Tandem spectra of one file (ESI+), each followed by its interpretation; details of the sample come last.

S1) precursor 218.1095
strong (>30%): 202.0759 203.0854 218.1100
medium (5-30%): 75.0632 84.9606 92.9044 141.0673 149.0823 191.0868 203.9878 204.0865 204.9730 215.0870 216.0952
Reads as metal adduct ion. (p = 0.51). Elutes at 3.8 min.

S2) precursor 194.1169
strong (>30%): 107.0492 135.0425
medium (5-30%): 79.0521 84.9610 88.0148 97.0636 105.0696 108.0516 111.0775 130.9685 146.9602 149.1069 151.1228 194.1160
Composition C11H16NO2+; not identified further. A better scan would help confirm this. Some main peaks are unassigned, so the spectrum may be mixed. Elutes at 4.2 min.

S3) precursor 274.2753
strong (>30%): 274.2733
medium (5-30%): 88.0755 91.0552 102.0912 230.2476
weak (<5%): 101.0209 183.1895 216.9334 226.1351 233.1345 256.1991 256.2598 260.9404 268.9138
Tentative composition C16H36NO2+. Elutes at 4.4 min.

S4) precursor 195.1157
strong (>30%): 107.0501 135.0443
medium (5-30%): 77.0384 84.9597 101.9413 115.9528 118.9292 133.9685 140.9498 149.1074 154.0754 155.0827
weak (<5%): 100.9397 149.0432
Small ions: 107.0501 C7H7O+, 77.0384 C6H5+. No formula scored well. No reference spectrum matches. Elutes at 4.4 min.

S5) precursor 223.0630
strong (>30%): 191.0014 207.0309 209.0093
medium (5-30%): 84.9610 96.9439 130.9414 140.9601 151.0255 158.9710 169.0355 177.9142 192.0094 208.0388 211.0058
Tentative composition C9H19S3+. A better scan would help confirm this. Some main peaks are unassigned, so the spectrum may be mixed. Elutes at 4.5 min.

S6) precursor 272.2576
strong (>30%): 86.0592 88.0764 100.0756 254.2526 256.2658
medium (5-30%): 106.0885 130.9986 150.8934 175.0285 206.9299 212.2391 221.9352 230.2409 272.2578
Tentative composition C16H34NO2+. Some main peaks are unassigned, so the spectrum may be mixed. Elutes at 4.5 min.

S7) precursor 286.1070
strong (>30%): 212.1059 [C14H14NO+ loss of C2H2O3] 268.0954 [C16H14NO3+ loss of H2O]
medium (5-30%): 84.0429 88.0746 158.9285 161.1307 183.8540 210.9807 262.9975 265.9503 269.0952 270.0943 270.7646 286.1082 [C16H16NO4+ (precursor)]
Tentative composition C16H16NO4+. (p = 0.66). Elutes at 4.7 min.
Chance of each structure for C16H15NO4 [M+H]+: Coumarin 343, O=C(O)c1cc2cc3c4c(c2oc1=O)CCCN4CCC3: 46%; none of these: 54%

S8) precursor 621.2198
strong (>30%): 322.1047 [C17H17NNaO4+] 540.0059
medium (5-30%): 323.1075 331.9522 393.9716 413.9754 455.9863 475.9948 477.9904 558.0185
weak (<5%): 269.9361 415.9702 457.9811 541.0092
Likely formula C17H17NO4 ([2M+Na]+, ion C34H34N2NaO8+). This ion alone may not settle the call. (p = 0.79). Elutes at 4.8 min.

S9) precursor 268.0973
strong (>30%): 184.1120 [C13H14N+ loss of C3O3] 212.1069 [C14H14NO+ loss of C2O2] 268.0972 [C16H14NO3+ (precursor)]
medium (5-30%): 185.1153 213.1113
weak (<5%): 117.9976 149.0951 168.0792 186.2243 190.0385 228.0603 240.1005 [C15H14NO2+ loss of CO] 241.1065 253.8940
Composition C16H14NO3+; not identified further. Class: Coumarins and derivatives. A better scan would help confirm this. (p = 0.91). Elutes at 4.8 min.
Chance of each structure: Coumarin 343, O=C(O)c1cc2cc3c4c(c2oc1=O)CCCN4CCC3 as [M+H-H2O]+: 30%; Cc1cc2oc(=O)ccc2c2c3c([nH]c12)C(=O)CCC3 as [M+H]+: 4%; 8,9,10,11-tetrahydro-7H-pyrano[3,2-a]acridine-3,12-dione, O=c1ccc2c(ccc3[nH]c4c(c(=O)c32)CCCC4)o1 as [M+H]+: 3%; none of these: 63%

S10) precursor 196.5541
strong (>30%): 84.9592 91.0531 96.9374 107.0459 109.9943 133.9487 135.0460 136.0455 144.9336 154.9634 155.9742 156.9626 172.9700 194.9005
Reads as inorganic or metal-containing ion. (p = 0.65). Elutes at 4.8 min.

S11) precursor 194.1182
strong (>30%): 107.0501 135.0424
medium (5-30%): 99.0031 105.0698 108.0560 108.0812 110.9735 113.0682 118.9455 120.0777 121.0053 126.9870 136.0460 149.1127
Composition C11H16NO2+; not identified further. A better scan would help confirm this. Some main peaks are unassigned, so the spectrum may be mixed. Elutes at 5.0 min.

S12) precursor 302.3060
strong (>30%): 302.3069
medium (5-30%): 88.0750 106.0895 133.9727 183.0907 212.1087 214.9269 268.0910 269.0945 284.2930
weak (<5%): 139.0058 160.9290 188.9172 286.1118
Tentative composition C18H40NO2+. Elutes at 5.1 min.

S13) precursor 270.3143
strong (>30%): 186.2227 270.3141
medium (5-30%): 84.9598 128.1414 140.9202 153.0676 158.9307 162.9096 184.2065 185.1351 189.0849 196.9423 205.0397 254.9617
Composition C18H40N+; not identified further. A better scan would help confirm this. Elutes at 5.2 min.

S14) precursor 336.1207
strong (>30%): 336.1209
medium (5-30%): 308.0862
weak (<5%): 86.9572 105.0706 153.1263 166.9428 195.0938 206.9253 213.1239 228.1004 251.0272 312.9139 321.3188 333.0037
Tentative composition C18H19NNaO4+. A better scan would help confirm this. Elutes at 5.3 min.

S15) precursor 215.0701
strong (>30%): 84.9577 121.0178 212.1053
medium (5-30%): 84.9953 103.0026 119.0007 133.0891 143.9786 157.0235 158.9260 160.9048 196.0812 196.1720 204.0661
No formula scored well. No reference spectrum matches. Elutes at 5.3 min.

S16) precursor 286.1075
strong (>30%): 268.0976 [C16H14NO3+ loss of H2O]
medium (5-30%): 84.9574 147.1172 150.8992 181.1182 184.1169 188.9137 203.8683 203.9375 212.1130 228.1090 252.0865 259.0949 [C15H15O4+ loss of HCN] 269.1006
[M+H]+ of C16H15NO4; best candidate, uncertain: Coumarin 343, O=C(O)c1cc2cc3c4c(c2oc1=O)CCCN4CCC3. Class: Coumarins and derivatives. (p = 0.55). Elutes at 5.4 min.
Chance of each structure for C16H15NO4 [M+H]+: Coumarin 343, O=C(O)c1cc2cc3c4c(c2oc1=O)CCCN4CCC3: 55%; none of these: 45%

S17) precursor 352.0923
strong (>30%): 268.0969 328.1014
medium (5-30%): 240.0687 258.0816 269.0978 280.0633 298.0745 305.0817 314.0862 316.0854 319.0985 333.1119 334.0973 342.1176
Tentative composition C18H19KNO4+. A better scan would help confirm this. Some main peaks are unassigned, so the spectrum may be mixed. Elutes at 5.4 min.

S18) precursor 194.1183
strong (>30%): 107.0490 [C7H7O+ loss of C4H9NO] 135.0433 [C8H7O2+ loss of C3H9N]
medium (5-30%): 84.9956 85.9456 105.0676 121.0153 124.0055 136.0444 149.0576 173.0509 178.9506 184.1146 188.9177 194.1167 [C11H16NO2+ (precursor)]
Composition C11H16NO2+; not identified further. A better scan would help confirm this. (p = 0.98). Elutes at 5.4 min.
Chance of each structure for C11H16NO2 [M]+: (4-carboxyphenyl)methyl-trimethylazanium, C[N+](C)(C)Cc1ccc(C(=O)O)cc1: 24%; none of these: 76%

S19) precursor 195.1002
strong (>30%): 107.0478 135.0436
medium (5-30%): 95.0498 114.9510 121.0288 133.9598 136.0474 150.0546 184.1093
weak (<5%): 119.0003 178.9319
Tentative composition C9H16NaO3+. A better scan would help confirm this. Some main peaks are unassigned, so the spectrum may be mixed. Elutes at 5.5 min.

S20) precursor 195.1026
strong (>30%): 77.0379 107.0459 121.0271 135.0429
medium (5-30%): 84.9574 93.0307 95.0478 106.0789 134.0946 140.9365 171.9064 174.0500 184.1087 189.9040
Composition C11H15O3+; not identified further. A better scan would help confirm this. Elutes at 5.5 min.

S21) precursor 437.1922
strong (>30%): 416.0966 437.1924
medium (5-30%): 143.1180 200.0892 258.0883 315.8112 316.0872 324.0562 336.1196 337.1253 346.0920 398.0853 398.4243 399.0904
Tentative composition C24H30NaO6+. A better scan would help confirm this. Some main peaks are unassigned, so the spectrum may be mixed. Elutes at 5.5 min.

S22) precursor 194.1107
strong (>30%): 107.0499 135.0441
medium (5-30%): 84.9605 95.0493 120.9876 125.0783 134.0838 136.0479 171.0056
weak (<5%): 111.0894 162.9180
No formula scored well. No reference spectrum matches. Elutes at 5.7 min.

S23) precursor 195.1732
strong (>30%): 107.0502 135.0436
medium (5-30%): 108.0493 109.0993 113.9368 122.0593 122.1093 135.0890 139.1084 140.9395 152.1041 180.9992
Composition C13H23O+; not identified further. A better scan would help confirm this. Some main peaks are unassigned, so the spectrum may be mixed. Elutes at 6.2 min.

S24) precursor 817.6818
strong (>30%): 184.0727 [C5H15NO4P+]
medium (5-30%): 90.9778 185.0735 310.9231 372.8995 381.2116 410.8703 478.9648 600.0973 642.9519 687.1185
weak (<5%): 186.0753 247.2047 [C17H27O+] 383.1047
Tentatively the lipid PC O-38:2 (C46H90NO7P, [M+NH4]+). (p = 0.58). Elutes at 6.2 min.

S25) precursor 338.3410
strong (>30%): 81.0687 83.0859 [C6H11+] 93.0698 [C7H9+] 95.0870 97.1001 107.0854 [C8H11+] 109.1005 [C8H13+] 114.0897 121.1014 [C9H13+] 123.1166 [C9H15+] 135.1198 321.3127 336.1213 338.3391 [C22H44NO+ (precursor)]
Likely formula C22H43NO ([M+H]+, ion C22H44NO+). Class: Fatty Acyls. (p = 0.94). Elutes at 6.4 min.

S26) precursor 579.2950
strong (>30%): 301.1395 [C16H22NaO4+]
medium (5-30%): 90.9787 [C3NaO2+] 174.9522 242.8499 264.9311 274.1687 283.2655 296.1601 301.1767 [C17H26NaO3+] 302.1482 [C16H23NaO4+•] 319.1565 400.7874 406.7513
weak (<5%): 156.9894
Tentative composition C32H44NaO8+. A better scan would help confirm this. (p = 0.81). Elutes at 6.5 min.

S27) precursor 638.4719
strong (>30%): 301.1414 [C11H26O7P+]
medium (5-30%): 105.0717 149.0984 158.9639 302.1441 307.0897 318.8909 343.1898 366.8175 378.9252 432.8858 446.9283 635.4247 636.4497
Tentative composition C33H69NO8P+. A better scan would help confirm this. (p = 0.68). Elutes at 6.5 min.

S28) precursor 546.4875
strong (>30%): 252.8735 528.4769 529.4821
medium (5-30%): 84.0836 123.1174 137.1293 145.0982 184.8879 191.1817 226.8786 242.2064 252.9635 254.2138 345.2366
Mass differences fit H2O to 528.4769. Small ions: 123.1174 C9H15+. No formula scored well. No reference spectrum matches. Elutes at 6.6 min.

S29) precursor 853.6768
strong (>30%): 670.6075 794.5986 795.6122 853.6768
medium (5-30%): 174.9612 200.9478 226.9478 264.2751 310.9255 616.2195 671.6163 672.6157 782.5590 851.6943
Likely the lipid SM 42:1;O3 (C47H95N2O7P, [M+Na]+). Elutes at 6.7 min.

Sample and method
MS platform: maXis
Study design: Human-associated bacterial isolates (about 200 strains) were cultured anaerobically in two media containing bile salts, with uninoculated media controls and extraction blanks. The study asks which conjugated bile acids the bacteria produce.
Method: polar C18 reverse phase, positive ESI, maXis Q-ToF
Run type: pooled QC
Data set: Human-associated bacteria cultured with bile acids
